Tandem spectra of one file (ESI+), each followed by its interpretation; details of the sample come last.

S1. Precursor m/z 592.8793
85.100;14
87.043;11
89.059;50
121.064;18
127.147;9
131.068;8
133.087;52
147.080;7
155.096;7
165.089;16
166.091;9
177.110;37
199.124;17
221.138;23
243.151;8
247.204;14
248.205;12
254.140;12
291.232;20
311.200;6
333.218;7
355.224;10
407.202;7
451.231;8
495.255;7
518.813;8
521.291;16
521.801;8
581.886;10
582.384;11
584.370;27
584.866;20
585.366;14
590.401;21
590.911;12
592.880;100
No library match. Formula: undetermined. Small ions: 127.147 C9H19+, 89.059 C4H9O2+, 87.043 C4H7O2+, 85.100 C6H13+. RT 379 s.

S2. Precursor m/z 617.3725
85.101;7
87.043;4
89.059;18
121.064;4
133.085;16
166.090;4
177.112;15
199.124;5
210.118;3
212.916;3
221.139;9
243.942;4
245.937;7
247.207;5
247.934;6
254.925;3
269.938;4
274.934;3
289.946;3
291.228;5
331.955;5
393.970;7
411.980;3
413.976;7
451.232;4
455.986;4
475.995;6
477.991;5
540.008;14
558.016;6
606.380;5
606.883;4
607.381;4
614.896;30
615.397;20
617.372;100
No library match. Formula: undetermined. Small ions: 89.059 C4H9O2+, 87.043 C4H7O2+, 85.101 C6H13+. RT 379 s.

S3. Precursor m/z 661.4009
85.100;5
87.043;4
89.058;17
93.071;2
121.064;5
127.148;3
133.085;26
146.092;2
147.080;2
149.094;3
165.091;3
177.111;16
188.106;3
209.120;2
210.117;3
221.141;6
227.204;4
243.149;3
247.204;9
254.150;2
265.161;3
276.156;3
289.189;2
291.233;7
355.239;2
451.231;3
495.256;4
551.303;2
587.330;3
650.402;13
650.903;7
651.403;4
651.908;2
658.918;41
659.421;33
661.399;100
Best ion formula, uncertain: C30H61O15+. RT 379 s.

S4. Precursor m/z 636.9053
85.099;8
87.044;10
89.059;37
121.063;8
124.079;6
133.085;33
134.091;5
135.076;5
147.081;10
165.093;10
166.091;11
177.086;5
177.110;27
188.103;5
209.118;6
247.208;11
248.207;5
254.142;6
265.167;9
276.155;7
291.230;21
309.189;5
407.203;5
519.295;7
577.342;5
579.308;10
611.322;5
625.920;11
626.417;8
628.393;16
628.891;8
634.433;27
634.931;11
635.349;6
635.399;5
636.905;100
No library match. Formula: undetermined. Small ions: 89.059 C4H9O2+, 87.044 C4H7O2+. RT 380 s.

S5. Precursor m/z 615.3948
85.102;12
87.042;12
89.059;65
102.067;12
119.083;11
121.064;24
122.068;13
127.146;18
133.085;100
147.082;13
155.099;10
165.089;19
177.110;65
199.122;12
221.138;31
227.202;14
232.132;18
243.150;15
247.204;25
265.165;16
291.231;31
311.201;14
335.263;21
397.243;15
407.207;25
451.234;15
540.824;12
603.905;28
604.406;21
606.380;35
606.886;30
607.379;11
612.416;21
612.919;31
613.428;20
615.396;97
Best ion formula, uncertain: C29H59O13+. This scan alone may not settle the call. RT 380 s.

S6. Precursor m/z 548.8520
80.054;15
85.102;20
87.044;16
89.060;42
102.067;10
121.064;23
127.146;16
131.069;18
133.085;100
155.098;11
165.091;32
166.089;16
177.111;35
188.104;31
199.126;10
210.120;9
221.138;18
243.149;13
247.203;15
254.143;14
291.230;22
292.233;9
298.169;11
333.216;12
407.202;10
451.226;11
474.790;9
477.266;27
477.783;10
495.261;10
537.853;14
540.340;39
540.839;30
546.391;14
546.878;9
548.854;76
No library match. Formula: undetermined. Small ions: 165.091 C10H13O2+, 89.060 C4H9O2+, 87.044 C4H7O2+. RT 380 s.

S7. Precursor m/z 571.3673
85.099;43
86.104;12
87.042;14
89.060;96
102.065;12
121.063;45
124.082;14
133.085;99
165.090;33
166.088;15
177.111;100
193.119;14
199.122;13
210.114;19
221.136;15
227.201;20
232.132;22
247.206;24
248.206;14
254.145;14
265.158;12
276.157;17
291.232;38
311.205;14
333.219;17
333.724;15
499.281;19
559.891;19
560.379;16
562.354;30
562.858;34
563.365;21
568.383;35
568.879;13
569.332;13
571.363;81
Ion formula C27H55O12+; adduct and structure open. This scan alone may not settle the call. RT 381 s.

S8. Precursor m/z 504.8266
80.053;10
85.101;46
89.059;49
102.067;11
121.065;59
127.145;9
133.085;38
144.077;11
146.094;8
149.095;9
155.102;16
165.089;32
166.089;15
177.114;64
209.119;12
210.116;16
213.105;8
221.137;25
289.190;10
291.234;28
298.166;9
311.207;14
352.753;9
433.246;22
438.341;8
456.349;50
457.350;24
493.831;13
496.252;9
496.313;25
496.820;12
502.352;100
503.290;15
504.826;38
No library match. Formula: undetermined. Small ions: 121.065 C8H9O+, 89.059 C4H9O2+, 85.101 C6H13+. RT 381 s.

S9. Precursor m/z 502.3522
85.100;7
86.107;7
89.057;36
121.063;15 (C8H9O+)
133.089;20 (C9H11N+•)
161.129;8
165.089;6
168.105;13
177.112;11
188.106;9 (C12H14NO+)
189.146;5
209.117;6 (C12H17O3+)
232.131;20 (C14H18NO2+)
239.173;8
247.201;10
254.141;9
280.185;5
291.192;6
291.226;6
331.167;5
389.218;11 (C22H31NO5+•)
411.079;6
433.242;7
434.256;6
456.346;100 (C29H46NO3+ (CH2O2 lost))
457.355;28 (C29H47NO3+•)
458.341;6
485.328;5
496.321;8
498.660;6
499.342;9
500.271;12
500.391;6
502.353;86 (C30H48NO5+ precursor)
Best ion formula, uncertain: C30H48NO5+. RT 382 s.

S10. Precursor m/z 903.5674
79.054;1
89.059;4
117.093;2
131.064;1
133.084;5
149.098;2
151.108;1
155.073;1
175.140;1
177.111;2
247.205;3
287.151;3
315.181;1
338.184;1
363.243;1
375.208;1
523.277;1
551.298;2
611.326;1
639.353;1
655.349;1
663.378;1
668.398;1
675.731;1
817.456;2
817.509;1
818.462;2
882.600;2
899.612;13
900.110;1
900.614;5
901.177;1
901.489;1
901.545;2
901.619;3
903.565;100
Best ion formula, uncertain: C45H84NaO16+. Another ion of the same compound would help confirm this. RT 382 s.

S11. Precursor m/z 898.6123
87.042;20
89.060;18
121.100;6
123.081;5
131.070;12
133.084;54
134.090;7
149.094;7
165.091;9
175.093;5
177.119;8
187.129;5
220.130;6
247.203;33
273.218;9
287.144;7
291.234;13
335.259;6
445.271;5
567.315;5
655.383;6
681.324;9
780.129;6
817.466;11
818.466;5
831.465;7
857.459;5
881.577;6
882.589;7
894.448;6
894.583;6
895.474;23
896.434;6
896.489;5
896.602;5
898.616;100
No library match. Formula: undetermined. Small ions: 165.091 C10H13O2+, 123.081 C8H11O+, 121.100 C9H13+, 89.060 C4H9O2+. RT 383 s.

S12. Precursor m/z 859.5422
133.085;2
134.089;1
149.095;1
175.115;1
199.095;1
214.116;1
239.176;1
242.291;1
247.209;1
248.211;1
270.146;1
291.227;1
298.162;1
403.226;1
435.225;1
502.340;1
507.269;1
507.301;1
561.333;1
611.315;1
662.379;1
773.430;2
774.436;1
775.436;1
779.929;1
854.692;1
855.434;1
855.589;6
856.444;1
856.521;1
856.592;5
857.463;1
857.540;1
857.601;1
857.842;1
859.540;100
Best ion formula, uncertain: C43H80NaO15+. This scan alone may not settle the call. RT 383 s.

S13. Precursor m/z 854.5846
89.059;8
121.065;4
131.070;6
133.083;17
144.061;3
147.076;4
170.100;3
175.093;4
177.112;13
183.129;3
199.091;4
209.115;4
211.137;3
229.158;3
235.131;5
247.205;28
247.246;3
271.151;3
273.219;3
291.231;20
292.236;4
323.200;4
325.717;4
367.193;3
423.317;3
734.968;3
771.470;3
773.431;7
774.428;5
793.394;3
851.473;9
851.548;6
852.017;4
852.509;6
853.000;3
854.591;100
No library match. Formula: undetermined. Small ions: 131.070 C6H11O3+, 121.065 C8H9O+, 89.059 C4H9O2+. RT 383 s.

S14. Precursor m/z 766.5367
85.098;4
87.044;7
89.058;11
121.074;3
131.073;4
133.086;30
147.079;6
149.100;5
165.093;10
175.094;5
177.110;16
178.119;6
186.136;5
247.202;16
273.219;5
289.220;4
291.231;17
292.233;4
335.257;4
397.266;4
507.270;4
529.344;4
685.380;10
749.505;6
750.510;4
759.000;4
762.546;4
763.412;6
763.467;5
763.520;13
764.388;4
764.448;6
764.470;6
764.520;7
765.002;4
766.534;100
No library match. Formula: undetermined. Neutral losses: NH3 to 749.505. Small ions: 133.086 C6H13O3+, 87.044 C4H7O2+. RT 384 s.

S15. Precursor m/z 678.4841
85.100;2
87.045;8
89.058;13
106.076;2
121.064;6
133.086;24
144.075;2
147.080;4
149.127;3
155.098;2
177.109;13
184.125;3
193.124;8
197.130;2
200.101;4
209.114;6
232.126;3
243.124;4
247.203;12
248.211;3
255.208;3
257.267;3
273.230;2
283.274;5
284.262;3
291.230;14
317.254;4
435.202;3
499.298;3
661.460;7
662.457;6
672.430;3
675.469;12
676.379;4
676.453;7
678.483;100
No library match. Formula: undetermined. Small ions: 149.127 C6H17N2O2+, 133.086 C6H13O3+, 121.064 C8H9O+, 85.100 C6H13+. RT 384 s.

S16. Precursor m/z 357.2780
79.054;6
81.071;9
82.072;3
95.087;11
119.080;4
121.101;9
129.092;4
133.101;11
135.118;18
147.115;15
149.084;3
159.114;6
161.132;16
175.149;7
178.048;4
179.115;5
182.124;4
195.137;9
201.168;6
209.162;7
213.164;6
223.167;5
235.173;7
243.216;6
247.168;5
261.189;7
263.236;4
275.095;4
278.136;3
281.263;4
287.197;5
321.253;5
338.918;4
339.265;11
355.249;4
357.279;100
Ion formula C24H37O2+; adduct and structure open. RT 385 s.

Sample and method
Organism: Homo sapiens
MS platform: maXis impact HD
Preparation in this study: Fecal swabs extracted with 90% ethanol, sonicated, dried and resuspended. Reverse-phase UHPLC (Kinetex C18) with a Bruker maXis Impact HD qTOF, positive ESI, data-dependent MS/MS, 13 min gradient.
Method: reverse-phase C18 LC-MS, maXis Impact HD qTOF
Material: stool (fecal swab)
Extract: 90% ethanol-water
Study: American Gut Phase 1 - Metabolomics
Keywords: human, stool, fecal, metabolome
